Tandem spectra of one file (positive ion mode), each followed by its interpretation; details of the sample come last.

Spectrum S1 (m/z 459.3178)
84.045 Th / 4 <C4H6NO+>
86.097 Th / 100 <C5H12N+>
102.055 Th / 5 <C4H8NO2+>
116.071 Th / 6 <C5H10NO2+>
141.066 Th / 15 <C6H9N2O2+>
146.118 Th / 39 <C7H16NO2+>
157.134 Th / 4
173.092 Th / 19 <C7H13N2O3+>
173.128 Th / 21 <C8H17N2O2+>
183.077 Th / 7 <C8H11N2O3+>
187.144 Th / 4 <C9H19N2O2+>
197.128 Th / 7 <C10H17N2O2+>
199.181 Th / 9 <C11H23N2O+>
201.087 Th / 29 <C8H13N2O4+>
201.123 Th / 14 <C9H17N2O3+>
215.139 Th / 10 <C10H19N2O3+>
227.175 Th / 4
233.149 Th / 9 <C10H21N2O4+>
245.186 Th / 5 <C12H25N2O3+>
259.202 Th / 17 <C13H27N2O3+>
296.196 Th / 5 <C15H26N3O3+ loss of C7H17NO3>
314.170 Th / 5
Annotation?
C22H43N4O6+; most likely C22H42N4O6 as [M+H]+. No structure assigned. RT 338 s.

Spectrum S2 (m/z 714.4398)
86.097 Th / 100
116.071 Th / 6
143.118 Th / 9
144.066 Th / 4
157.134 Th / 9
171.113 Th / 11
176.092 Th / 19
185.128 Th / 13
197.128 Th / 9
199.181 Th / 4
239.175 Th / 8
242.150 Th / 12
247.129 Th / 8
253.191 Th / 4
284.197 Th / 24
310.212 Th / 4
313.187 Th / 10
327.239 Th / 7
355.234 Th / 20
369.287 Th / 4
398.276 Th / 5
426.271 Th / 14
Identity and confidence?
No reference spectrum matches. No confident formula. Fragments with one fitting formula: 171.113 C8H15N2O2+, 157.134 C8H17N2O+, 143.118 C7H15N2O+, 116.071 C5H10NO2+, 86.097 C5H12N+. RT 338 s.

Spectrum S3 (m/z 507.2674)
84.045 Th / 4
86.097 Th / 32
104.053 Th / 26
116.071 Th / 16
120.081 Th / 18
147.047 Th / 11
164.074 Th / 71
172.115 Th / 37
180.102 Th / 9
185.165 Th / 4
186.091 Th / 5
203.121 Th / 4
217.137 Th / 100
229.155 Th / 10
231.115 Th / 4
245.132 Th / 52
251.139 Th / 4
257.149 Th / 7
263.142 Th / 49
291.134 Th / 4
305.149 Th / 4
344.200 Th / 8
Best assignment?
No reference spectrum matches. No confident formula. Fragments with one fitting formula: 120.081 C8H10N+, 116.071 C5H10NO2+, 86.097 C5H12N+. RT 342 s.

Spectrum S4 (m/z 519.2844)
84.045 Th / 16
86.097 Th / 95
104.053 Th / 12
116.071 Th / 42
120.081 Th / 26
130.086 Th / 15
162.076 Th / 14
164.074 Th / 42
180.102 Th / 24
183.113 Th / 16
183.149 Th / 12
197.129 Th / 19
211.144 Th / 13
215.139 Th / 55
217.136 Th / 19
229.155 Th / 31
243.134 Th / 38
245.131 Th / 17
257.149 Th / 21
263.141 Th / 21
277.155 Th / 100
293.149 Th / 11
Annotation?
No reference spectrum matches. No confident formula. Fragments with one fitting formula: 162.076 C6H12NO4+, 130.086 C6H12NO2+, 120.081 C8H10N+, 116.071 C5H10NO2+, 86.097 C5H12N+, 84.045 C4H6NO+. RT 330 s.

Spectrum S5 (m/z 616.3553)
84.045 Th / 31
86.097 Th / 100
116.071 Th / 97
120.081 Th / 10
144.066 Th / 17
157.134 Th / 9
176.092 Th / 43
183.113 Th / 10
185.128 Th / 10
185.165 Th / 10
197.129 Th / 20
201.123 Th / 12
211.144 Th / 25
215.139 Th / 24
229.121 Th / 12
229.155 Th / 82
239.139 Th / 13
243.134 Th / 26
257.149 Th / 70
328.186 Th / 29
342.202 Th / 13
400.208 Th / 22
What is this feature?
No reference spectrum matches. Candidate ion formulas, none certain: C28H50N5O10+, score 0.23. Fragments with one fitting formula: 157.134 C8H17N2O+, 144.066 C6H10NO3+, 120.081 C8H10N+, 116.071 C5H10NO2+, 86.097 C5H12N+, 84.045 C4H6NO+. RT 322 s.

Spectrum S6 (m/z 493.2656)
84.045 Th / 19 <C4H6NO+>
86.097 Th / 93 <C5H12N+>
102.055 Th / 8 <C4H8NO2+>
116.071 Th / 36 <C5H10NO2+>
120.081 Th / 100 <C8H10N+>
136.076 Th / 11 <C8H10NO+>
144.066 Th / 15 <C6H10NO3+>
155.082 Th / 10 <C7H11N2O2+>
176.092 Th / 33 <C7H14NO4+>
177.103 Th / 14 <C10H13N2O+>
180.102 Th / 45 <C10H14NO2+>
183.113 Th / 18 <C9H15N2O2+>
187.108 Th / 20 <C8H15N2O3+>
211.144 Th / 8 <C11H19N2O2+>
215.104 Th / 21 <C9H15N2O4+>
215.139 Th / 48 <C10H19N2O3+>
229.155 Th / 12 <C11H21N2O3+>
243.134 Th / 27 <C11H19N2O4+>
251.139 Th / 23 <C13H19N2O3+>
279.171 Th / 8 <C15H23N2O3+>
289.176 Th / 7 <C13H25N2O5+>
314.171 Th / 7 <C14H24N3O5+ loss of C10H13NO2>
Best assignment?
Tentative composition C24H37N4O7+. RT 333 s.

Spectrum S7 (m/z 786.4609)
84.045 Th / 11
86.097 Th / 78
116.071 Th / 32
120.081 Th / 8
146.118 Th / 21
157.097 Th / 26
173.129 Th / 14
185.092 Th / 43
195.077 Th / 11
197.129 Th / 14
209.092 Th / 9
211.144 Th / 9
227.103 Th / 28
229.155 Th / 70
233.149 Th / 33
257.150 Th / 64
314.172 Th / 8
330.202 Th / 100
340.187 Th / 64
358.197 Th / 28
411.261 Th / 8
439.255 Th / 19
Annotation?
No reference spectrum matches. No confident formula. Fragments with one fitting formula: 173.129 C8H17N2O2+, 157.097 C7H13N2O2+, 146.118 C7H16NO2+, 120.081 C8H10N+, 116.071 C5H10NO2+, 86.097 C5H12N+, 84.045 C4H6NO+. RT 343 s.

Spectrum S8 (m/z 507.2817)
84.045 Th / 7 <C4H6NO+>
84.081 Th / 5 <C5H10N+>
86.097 Th / 100 <C5H12N+>
116.071 Th / 12 <C5H10NO2+>
120.081 Th / 55 <C8H10N+>
129.102 Th / 4
136.076 Th / 4
144.066 Th / 7 <C6H10NO3+>
176.092 Th / 21 <C7H14NO4+>
183.113 Th / 5 <C9H15N2O2+>
186.091 Th / 4 <C12H12NO+>
191.118 Th / 9 <C11H15N2O+>
201.124 Th / 14 <C9H17N2O3+>
215.139 Th / 4 <C10H19N2O3+>
219.113 Th / 7 <C12H15N2O2+>
229.119 Th / 12 <C10H17N2O4+>
229.155 Th / 6 <C11H21N2O3+>
233.165 Th / 10 <C14H21N2O+>
263.139 Th / 8 <C14H19N2O3+>
279.171 Th / 9 <C15H23N2O3+>
289.176 Th / 5 <C13H25N2O5+>
291.134 Th / 5 <C15H19N2O4+>
Best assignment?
Tentative composition C25H39N4O7+. This spectrum alone may not be enough to confirm it. RT 328 s.

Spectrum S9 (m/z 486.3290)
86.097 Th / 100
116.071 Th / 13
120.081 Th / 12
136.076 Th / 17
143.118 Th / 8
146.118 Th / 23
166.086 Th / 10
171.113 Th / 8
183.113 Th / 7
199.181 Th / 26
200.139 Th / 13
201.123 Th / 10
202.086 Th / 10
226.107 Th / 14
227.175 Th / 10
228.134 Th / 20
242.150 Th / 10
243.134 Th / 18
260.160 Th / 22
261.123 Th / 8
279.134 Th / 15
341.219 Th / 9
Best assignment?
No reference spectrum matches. No confident formula. Fragments with one fitting formula: 171.113 C8H15N2O2+, 146.118 C7H16NO2+, 143.118 C7H15N2O+, 136.076 C8H10NO+, 120.081 C8H10N+, 116.071 C5H10NO2+, 86.097 C5H12N+. RT 330 s.

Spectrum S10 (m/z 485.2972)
84.045 Th / 13 <C4H6NO+>
84.081 Th / 7 <C5H10N+>
86.097 Th / 58 <C5H12N+>
98.060 Th / 10 <C5H8NO+>
102.055 Th / 10 <C4H8NO2+>
116.071 Th / 22 <C5H10NO2+>
120.081 Th / 13 <C8H10N+>
130.086 Th / 17 <C6H12NO2+>
146.118 Th / 24 <C7H16NO2+>
169.134 Th / 10 <C9H17N2O+>
183.113 Th / 14 <C9H15N2O2+>
195.113 Th / 29 <C10H15N2O2+>
197.129 Th / 12 <C10H17N2O2+>
213.123 Th / 20 <C10H17N2O3+>
215.139 Th / 18 <C10H19N2O3+>
223.108 Th / 23 <C11H15N2O3+>
241.118 Th / 17 <C11H17N2O4+>
243.134 Th / 12 <C11H19N2O4+>
243.170 Th / 100 <C12H23N2O3+>
245.186 Th / 7 <C12H25N2O3+>
322.176 Th / 8 <C16H24N3O4+ loss of C7H17NO3>
467.288 Th / 12 <C23H39N4O6+ loss of H2O>
Best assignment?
Tentative composition C23H41N4O7+. RT 326 s.

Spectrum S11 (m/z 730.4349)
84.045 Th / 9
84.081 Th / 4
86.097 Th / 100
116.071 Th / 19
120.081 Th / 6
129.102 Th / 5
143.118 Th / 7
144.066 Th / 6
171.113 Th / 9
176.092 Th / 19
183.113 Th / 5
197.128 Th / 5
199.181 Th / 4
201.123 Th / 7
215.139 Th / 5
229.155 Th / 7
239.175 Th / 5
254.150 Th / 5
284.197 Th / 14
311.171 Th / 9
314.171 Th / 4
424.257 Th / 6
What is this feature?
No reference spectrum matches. No confident formula. Fragments with one fitting formula: 171.113 C8H15N2O2+, 144.066 C6H10NO3+, 143.118 C7H15N2O+, 120.081 C8H10N+, 116.071 C5H10NO2+, 86.097 C5H12N+, 84.045 C4H6NO+. RT 332 s.

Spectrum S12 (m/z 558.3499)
84.045 Th / 12 <C4H6NO+>
84.081 Th / 6 <C5H10N+>
86.097 Th / 100 <C5H12N+>
102.055 Th / 10 <C4H8NO2+>
116.071 Th / 22 <C5H10NO2+>
120.081 Th / 9 <C8H10N+>
129.102 Th / 7 <C6H13N2O+>
146.118 Th / 6 <C7H16NO2+>
157.134 Th / 15 <C8H17N2O+>
162.076 Th / 8 <C6H12NO4+>
176.092 Th / 8 <C7H14NO4+>
185.129 Th / 18 <C9H17N2O2+>
185.165 Th / 27 <C10H21N2O+>
199.181 Th / 11 <C11H23N2O+>
201.124 Th / 9 <C9H17N2O3+>
213.160 Th / 22 <C11H21N2O2+>
215.139 Th / 38 <C10H19N2O3+>
227.175 Th / 9 <C12H23N2O2+>
243.134 Th / 21 <C11H19N2O4+>
284.197 Th / 9 <C14H26N3O3+>
314.171 Th / 11 <C14H24N3O5+>
342.203 Th / 16 <C16H28N3O5+>
Which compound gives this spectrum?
C26H48N5O8+; most likely C26H47N5O8 as [M+H]+. No structure assigned. RT 327 s.

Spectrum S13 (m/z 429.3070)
84.045 Th / 2
84.081 Th / 2
86.097 Th / 100 <C5H12N+>
116.071 Th / 3
120.081 Th / 2
129.102 Th / 2
130.086 Th / 7 <C6H12NO2+>
143.118 Th / 11 <C7H15N2O+>
146.118 Th / 42 <C7H16NO2+>
157.134 Th / 15 <C8H17N2O+>
171.113 Th / 14 <C8H15N2O2+>
185.129 Th / 17 <C9H17N2O2+>
185.165 Th / 24 <C10H21N2O+>
199.181 Th / 10 <C11H23N2O+>
203.139 Th / 3
213.160 Th / 18 <C11H21N2O2+>
217.155 Th / 18 <C10H21N2O3+>
227.175 Th / 3
239.175 Th / 5 <C13H23N2O2+ loss of C8H18N2O3>
245.186 Th / 6 <C12H25N2O3+ loss of C9H16N2O2>
259.202 Th / 8 <C13H27N2O3+ loss of C8H14N2O2>
284.197 Th / 9 <C14H26N3O3+ loss of C7H15NO2>
What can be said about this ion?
C21H41N4O5+; most likely C21H40N4O5 as [M+H]+. No structure assigned. RT 336 s.

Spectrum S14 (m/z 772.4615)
86.097 Th / 29 <C5H12N+>
116.071 Th / 5 <C5H10NO2+>
136.076 Th / 50 <C8H10NO+>
157.133 Th / 8 <C8H17N2O+>
169.134 Th / 36 <C9H17N2O+>
183.149 Th / 8 <C10H19N2O+>
185.128 Th / 12 <C9H17N2O2+>
197.128 Th / 19 <C10H17N2O2+>
211.144 Th / 5 <C11H19N2O2+>
229.155 Th / 100 <C11H21N2O3+>
233.129 Th / 7 <C13H17N2O2+>
261.123 Th / 9 <C14H17N2O3+>
282.181 Th / 5 <C14H24N3O3+>
303.170 Th / 4 <C17H23N2O3+>
310.212 Th / 7 <C16H28N3O3+>
348.192 Th / 5 <C18H26N3O4+>
360.192 Th / 6 <C19H26N3O4+>
381.249 Th / 8
425.276 Th / 9
445.244 Th / 5 <C22H37O9+>
516.318 Th / 7
544.313 Th / 10 <C28H42N5O6+>
Which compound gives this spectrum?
Tentative composition C39H62N7O9+. RT 329 s.

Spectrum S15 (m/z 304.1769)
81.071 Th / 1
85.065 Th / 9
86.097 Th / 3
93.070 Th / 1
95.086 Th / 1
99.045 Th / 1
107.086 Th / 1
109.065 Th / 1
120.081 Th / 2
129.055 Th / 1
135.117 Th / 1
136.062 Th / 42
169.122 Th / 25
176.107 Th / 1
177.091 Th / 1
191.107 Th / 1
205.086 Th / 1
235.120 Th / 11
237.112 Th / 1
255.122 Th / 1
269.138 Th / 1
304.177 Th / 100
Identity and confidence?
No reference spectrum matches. Candidate ion formulas, none certain: C15H22N5O2+, score 0.15. Fragments with one fitting formula: 169.122 C10H17O2+, 136.062 C5H6N5+, 86.097 C5H12N+, 85.065 C5H9O+. RT 335 s.

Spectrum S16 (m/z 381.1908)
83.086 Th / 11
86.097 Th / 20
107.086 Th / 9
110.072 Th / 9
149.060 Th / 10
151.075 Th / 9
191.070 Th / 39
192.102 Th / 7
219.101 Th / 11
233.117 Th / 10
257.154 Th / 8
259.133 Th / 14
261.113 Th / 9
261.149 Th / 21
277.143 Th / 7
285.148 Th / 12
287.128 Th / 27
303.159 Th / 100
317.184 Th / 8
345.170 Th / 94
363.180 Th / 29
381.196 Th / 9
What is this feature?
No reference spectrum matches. No confident formula. Mass differences fit H2O to 363.180, 2 H2O to 345.170. Fragments with one fitting formula: 110.072 C5H8N3+, 107.086 C8H11+, 86.097 C5H12N+, 83.086 C6H11+. RT 344 s.

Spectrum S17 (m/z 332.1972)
84.045 Th / 1
86.097 Th / 8 <C5H12N+>
88.040 Th / 13 <C3H6NO2+>
120.081 Th / 3
130.065 Th / 5 <C9H8N+>
132.081 Th / 28 <C9H10N+>
141.102 Th / 3
142.065 Th / 2
144.081 Th / 38 <C10H10N+ loss of C8H16N2O3>
144.102 Th / 12 <C7H14NO2+ loss of C11H12N2O>
146.118 Th / 4 <C7H16NO2+ loss of C11H10N2O>
159.092 Th / 100 <C10H11N2+ loss of C8H15NO3>
160.076 Th / 4
170.060 Th / 35 <C11H8NO+ loss of C7H18N2O2>
174.091 Th / 1
186.113 Th / 2
202.086 Th / 7 <C12H12NO2+ loss of C6H14N2O>
219.114 Th / 3
255.149 Th / 3
273.160 Th / 2
315.170 Th / 40 <C18H23N2O3+ loss of NH3>
332.193 Th / 3 <C18H26N3O3+ precursor>
Best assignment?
[M+H]+ of C18H25N3O3; probably COC(=O)C(CC(C)C)NC(=O)C(N)Cc1c[nH]c2ccccc12 or a near isomer. RT 342 s.
Candidates for C18H25N3O3 [M+H]+, with the chance of each: COC(=O)C(CC(C)C)NC(=O)C(N)Cc1c[nH]c2ccccc12 74% | other 26%

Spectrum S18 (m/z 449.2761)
84.045 Th / 3
84.081 Th / 2
86.097 Th / 100 <C5H12N+>
116.071 Th / 3
120.081 Th / 29 <C8H10N+>
129.102 Th / 2
143.118 Th / 26 <C7H15N2O+>
166.086 Th / 9 <C9H12NO2+>
171.113 Th / 26 <C8H15N2O2+>
177.102 Th / 5 <C10H13N2O+>
180.102 Th / 21 <C10H14NO2+>
185.165 Th / 12 <C10H21N2O+>
205.098 Th / 2
213.160 Th / 4
225.160 Th / 2
237.123 Th / 7 <C12H17N2O3+>
239.175 Th / 4
270.181 Th / 3
279.170 Th / 17 <C15H23N2O3+ loss of C8H14N2O2>
284.197 Th / 5 <C14H26N3O3+ loss of C9H11NO2>
336.192 Th / 2
449.272 Th / 2 <C23H37N4O5+ precursor>
What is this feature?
Tentatively CC(C)CC(N)C(=O)NC(CC(C)C)C(=O)NCC(=O)NC(Cc1ccccc1)C(=O)O or a related isomer (C23H36N4O5, [M+H]+). Likely class: Polypeptides. RT 332 s.

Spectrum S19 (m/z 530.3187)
84.045 Th / 26 <C4H6NO+>
86.097 Th / 100 <C5H12N+>
102.055 Th / 8 <C4H8NO2+>
116.071 Th / 74 <C5H10NO2+>
120.081 Th / 10 <C8H10N+>
129.102 Th / 12 <C6H13N2O+>
143.118 Th / 13 <C7H15N2O+>
146.118 Th / 39 <C7H16NO2+>
155.082 Th / 9 <C7H11N2O2+>
171.113 Th / 8 <C8H15N2O2+>
187.108 Th / 15 <C8H15N2O3+>
197.129 Th / 8 <C10H17N2O2+>
201.123 Th / 14 <C9H17N2O3+>
215.103 Th / 15 <C9H15N2O4+>
226.119 Th / 10 <C10H16N3O3+>
229.154 Th / 7 <C11H21N2O3+>
254.113 Th / 17 <C11H16N3O4+>
259.202 Th / 13 <C13H27N2O3+>
272.124 Th / 48 <C11H18N3O5+>
286.140 Th / 8 <C12H20N3O5+>
357.214 Th / 12 <C16H29N4O5+ loss of C8H15NO3>
385.208 Th / 12 <C17H29N4O6+ loss of C7H15NO2>
Annotation?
Tentative composition C24H44N5O8+. This spectrum alone may not be enough to confirm it. RT 339 s.

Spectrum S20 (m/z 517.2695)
84.045 Th / 26 <C4H6NO+>
86.097 Th / 47 <C5H12N+>
98.060 Th / 15 <C5H8NO+>
104.053 Th / 91 <C4H10NS+>
116.071 Th / 70 <C5H10NO2+>
146.118 Th / 27 <C7H16NO2+>
181.097 Th / 25 <C9H13N2O2+>
183.113 Th / 11 <C9H15N2O2+>
197.128 Th / 19 <C10H17N2O2+>
201.106 Th / 35 <C9H17N2OS+>
211.144 Th / 20 <C11H19N2O2+>
213.123 Th / 100 <C10H17N2O3+>
215.139 Th / 12 <C10H19N2O3+>
229.100 Th / 22 <C10H17N2O2S+>
241.118 Th / 74 <C11H17N2O4+>
243.134 Th / 10 <C11H19N2O4+>
257.149 Th / 24 <C12H21N2O4+>
271.165 Th / 91 <C13H23N2O4+>
289.176 Th / 11 <C13H25N2O5+>
372.158 Th / 58 <C16H26N3O5S+ loss of C7H15NO2>
386.228 Th / 48 <C18H32N3O6+ loss of C5H9NOS>
517.270 Th / 43 <C23H41N4O7S+ precursor>
Which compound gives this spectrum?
Tentative composition C23H41N4O7S+. RT 340 s.

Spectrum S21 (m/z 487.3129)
84.045 Th / 11 <C4H6NO+>
86.097 Th / 61 <C5H12N+>
102.055 Th / 4 <C4H8NO2+>
116.071 Th / 38 <C5H10NO2+>
120.081 Th / 3
130.086 Th / 7 <C6H12NO2+>
146.118 Th / 49 <C7H16NO2+>
170.118 Th / 10 <C9H16NO2+>
183.113 Th / 27 <C9H15N2O2+>
185.165 Th / 4 <C10H21N2O+>
197.128 Th / 9 <C10H17N2O2+>
199.180 Th / 6 <C11H23N2O+>
201.124 Th / 4
215.139 Th / 100 <C10H19N2O3+>
225.123 Th / 4 <C11H17N2O3+>
227.175 Th / 4 <C12H23N2O2+>
243.134 Th / 100 <C11H19N2O4+>
245.186 Th / 41 <C12H25N2O3+>
257.149 Th / 4 <C12H21N2O4+>
261.126 Th / 8
271.165 Th / 5 <C13H23N2O4+>
342.202 Th / 9
Best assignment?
C23H43N4O7+; most likely C23H42N4O7 as [M+H]+. No structure assigned. RT 338 s.

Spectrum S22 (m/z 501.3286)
84.045 Th / 10 <C4H6NO+>
86.097 Th / 100 <C5H12N+>
87.100 Th / 3
116.071 Th / 18 <C5H10NO2+>
144.066 Th / 21 <C6H10NO3+>
146.118 Th / 4 <C7H16NO2+>
158.081 Th / 5 <C7H12NO3+>
162.076 Th / 4 <C6H12NO4+>
176.092 Th / 81 <C7H14NO4+>
185.165 Th / 38 <C10H21N2O+>
197.128 Th / 4 <C10H17N2O2+>
199.181 Th / 15 <C11H23N2O+>
211.144 Th / 6 <C11H19N2O2+>
213.160 Th / 37 <C11H21N2O2+>
227.175 Th / 12 <C12H23N2O2+>
229.155 Th / 17 <C11H21N2O3+>
239.139 Th / 3
245.186 Th / 5 <C12H25N2O3+>
257.149 Th / 12 <C12H21N2O4+>
275.160 Th / 9 <C12H23N2O5+>
289.176 Th / 38 <C13H25N2O5+>
326.244 Th / 4 <C17H32N3O3+ loss of C7H13NO4>
Annotation?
Tentative composition C24H45N4O7+. RT 331 s.

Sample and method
Source given for the study: environmental samples
Instrument: Q Exactive
Method: positive mode
Material: seawater dissolved organic matter
Extract: PPL solid-phase extraction
Study: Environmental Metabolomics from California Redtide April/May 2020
